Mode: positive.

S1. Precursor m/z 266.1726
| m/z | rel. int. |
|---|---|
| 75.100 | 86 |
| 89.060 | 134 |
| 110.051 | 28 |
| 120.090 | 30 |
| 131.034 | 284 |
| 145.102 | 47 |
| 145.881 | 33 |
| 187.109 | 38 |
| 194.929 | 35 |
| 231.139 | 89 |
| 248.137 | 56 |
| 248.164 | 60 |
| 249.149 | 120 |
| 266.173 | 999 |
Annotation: Ion formula C13H25NNaO3+; adduct and structure open. This ion alone may not settle the call. RT 7.5 min.

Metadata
Source given for the study: environmental samples
Instrument: Q Exactive
Preparation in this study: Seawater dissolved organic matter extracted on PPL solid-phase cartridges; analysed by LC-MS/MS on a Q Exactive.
Extract: PPL solid phase extraction
Material: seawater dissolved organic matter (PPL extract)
Setting: coastal survey (MBHUI)
Project: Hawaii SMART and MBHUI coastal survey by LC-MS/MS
